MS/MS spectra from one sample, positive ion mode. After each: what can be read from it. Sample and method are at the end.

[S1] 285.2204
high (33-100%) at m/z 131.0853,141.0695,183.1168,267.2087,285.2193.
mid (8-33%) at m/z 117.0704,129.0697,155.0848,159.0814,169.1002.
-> Fragments with one fitting formula: 117.0704 C9H9+. Formula: undetermined. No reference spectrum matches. Retention time: 488 s.

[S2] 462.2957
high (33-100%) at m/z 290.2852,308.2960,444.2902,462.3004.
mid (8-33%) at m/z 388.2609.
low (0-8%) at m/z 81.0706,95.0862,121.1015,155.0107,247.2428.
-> Probably LPE O-18:3, C23H44NO6P, as [M+H]+. Estimated probability 0.83. Retention time: 489 s.
Peak assignments: m/z 290.2852 C20H36N+; m/z 308.2960 C20H38NO+; m/z 388.2609 C20H39NO4P+ (loss of C3H6O2); m/z 444.2902 C23H43NO5P+ (loss of H2O); m/z 462.3004 C23H45NO6P+ precursor

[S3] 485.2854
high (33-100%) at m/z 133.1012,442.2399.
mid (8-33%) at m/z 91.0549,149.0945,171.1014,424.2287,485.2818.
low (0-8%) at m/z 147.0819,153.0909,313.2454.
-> [M+H]+ of C29H40O6, probably CCCc1ccc(C2OC(C(O)CO)C3OC(c4ccc(CCC)cc4)OC(CCC)C3O2)cc1. Estimated probability 0.85. Retention time: 489 s.
Chance of each structure for C29H40O6 [M+H]+: CCCc1ccc(C2OC(C(O)CO)C3OC(c4ccc(CCC)cc4)OC(CCC)C3O2)cc1: 0.85; other: 0.15
Peak assignments: m/z 91.0549 C7H7+ benzyl/tropylium; m/z 133.1012 C10H13+; m/z 147.0819 C10H11O+; m/z 153.0909 C9H13O2+; m/z 171.1014 C9H15O3+

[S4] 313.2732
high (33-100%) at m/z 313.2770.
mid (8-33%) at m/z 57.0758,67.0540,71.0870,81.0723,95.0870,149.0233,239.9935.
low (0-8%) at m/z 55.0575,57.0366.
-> Tentative composition C19H37O3+. Retention time: 490 s.

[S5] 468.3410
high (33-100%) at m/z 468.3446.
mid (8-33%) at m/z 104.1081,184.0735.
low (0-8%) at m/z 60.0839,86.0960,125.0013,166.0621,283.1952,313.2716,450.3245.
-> Probably LPC O-15:0, C23H50NO6P, as [M+H]+. Estimated probability 0.71. Retention time: 490 s.
Peak assignments: m/z 86.0960 C5H12N+; m/z 104.1081 C5H14NO+; m/z 125.0013 C2H6O4P+; m/z 166.0621 C5H13NO3P+; m/z 184.0735 C5H15NO4P+; m/z 468.3446 C23H51NO6P+ precursor

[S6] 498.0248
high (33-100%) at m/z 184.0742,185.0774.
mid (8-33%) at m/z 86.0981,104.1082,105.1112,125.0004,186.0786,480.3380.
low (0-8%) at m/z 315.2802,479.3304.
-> Fragments with one fitting formula: 104.1082 C5H14NO+, 86.0981 C5H12N+. Formula: undetermined. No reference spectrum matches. Retention time: 491 s.

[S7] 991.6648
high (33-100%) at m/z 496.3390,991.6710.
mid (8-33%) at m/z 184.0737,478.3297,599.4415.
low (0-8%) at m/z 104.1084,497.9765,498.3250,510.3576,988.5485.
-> Tentative composition C48H101N2O14P2+. Estimated probability 0.82. Retention time: 492 s.
Peak assignments: m/z 104.1084 C5H14NO+; m/z 184.0737 C5H15NO4P+; m/z 991.6710 C48H101N2O14P2+ precursor

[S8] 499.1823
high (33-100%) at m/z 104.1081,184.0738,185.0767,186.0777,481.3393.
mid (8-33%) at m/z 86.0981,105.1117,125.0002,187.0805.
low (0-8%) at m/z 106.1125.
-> Fragments with one fitting formula: 104.1081 C5H14NO+, 86.0981 C5H12N+. Formula: undetermined. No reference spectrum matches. Retention time: 492 s.

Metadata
Sample origin: Homo sapiens
Mass spectrometer: Q-Tof Premier
Study design: Serum metabolomics of human samples analysed by LC-MS on a Q-Tof Premier.
Method: Q-Tof Premier
Material: serum
Project: serum metabolomics
Repository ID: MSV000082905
